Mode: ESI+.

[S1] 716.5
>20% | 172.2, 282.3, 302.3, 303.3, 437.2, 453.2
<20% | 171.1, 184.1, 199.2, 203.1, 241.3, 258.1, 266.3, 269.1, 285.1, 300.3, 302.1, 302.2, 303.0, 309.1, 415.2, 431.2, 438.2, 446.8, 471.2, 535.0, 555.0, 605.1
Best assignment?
Best ion formula, uncertain: C39H75NO8P+. RT 328 s.

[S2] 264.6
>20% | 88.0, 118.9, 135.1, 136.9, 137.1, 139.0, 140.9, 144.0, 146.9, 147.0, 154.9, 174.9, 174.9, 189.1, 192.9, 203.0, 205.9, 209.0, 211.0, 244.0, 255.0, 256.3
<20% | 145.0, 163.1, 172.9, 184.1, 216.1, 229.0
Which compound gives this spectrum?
Likely inorganic or metal-containing ion. (p = 0.65). RT 370 s.

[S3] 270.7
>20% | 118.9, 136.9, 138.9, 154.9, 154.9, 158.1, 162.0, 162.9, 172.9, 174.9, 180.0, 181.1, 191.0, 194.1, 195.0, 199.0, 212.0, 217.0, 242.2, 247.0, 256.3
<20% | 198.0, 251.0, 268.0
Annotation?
Likely inorganic or metal-containing ion. (p = 0.65). RT 417 s.

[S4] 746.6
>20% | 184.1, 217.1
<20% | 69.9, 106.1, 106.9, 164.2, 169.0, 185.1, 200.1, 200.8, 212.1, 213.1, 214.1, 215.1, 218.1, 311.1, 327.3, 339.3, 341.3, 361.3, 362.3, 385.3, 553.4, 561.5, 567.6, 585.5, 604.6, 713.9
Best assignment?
Best ion formula, uncertain: C41H85N3O6P+. RT 605 s.

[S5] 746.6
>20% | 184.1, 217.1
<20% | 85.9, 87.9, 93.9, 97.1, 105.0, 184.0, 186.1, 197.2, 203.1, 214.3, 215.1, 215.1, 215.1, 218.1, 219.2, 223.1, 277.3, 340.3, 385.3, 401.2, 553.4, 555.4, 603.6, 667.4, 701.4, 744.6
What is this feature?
Best ion formula, uncertain: C41H85N3O6P+. RT 610 s.

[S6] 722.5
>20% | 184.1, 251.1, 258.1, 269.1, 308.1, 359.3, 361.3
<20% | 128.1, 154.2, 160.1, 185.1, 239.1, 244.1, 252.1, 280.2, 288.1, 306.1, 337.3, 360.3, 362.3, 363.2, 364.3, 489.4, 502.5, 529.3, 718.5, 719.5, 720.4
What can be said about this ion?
Best ion formula, uncertain: C38H77NO9P+. RT 632 s.

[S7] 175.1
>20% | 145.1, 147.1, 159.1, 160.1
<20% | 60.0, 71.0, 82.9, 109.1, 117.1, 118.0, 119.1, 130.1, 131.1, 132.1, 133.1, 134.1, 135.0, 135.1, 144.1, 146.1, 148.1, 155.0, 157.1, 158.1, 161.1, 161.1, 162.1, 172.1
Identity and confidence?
Best ion formula, uncertain: C11H15N2+. This spectrum alone may not be enough to confirm it. RT 713 s.

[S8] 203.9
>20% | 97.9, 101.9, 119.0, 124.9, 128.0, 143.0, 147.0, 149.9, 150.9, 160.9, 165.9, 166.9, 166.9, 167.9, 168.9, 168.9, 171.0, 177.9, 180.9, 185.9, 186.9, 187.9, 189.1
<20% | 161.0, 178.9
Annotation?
Likely inorganic or metal-containing ion. (p = 0.65). RT 811 s.

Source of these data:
Source: Homo sapiens
MS platform: maXis
Preparation in this study: Sputum extracted sequentially with ethyl acetate then methanol, dried, redissolved in methanol; Bruker maXis qTOF, water/acetonitrile gradient with 0.1% formic acid, positive mode data-dependent MS/MS.
Material: sputum
Clinical group: cystic fibrosis
Extract: ethyl acetate then methanol
Project: Old Sputum Longitudinal
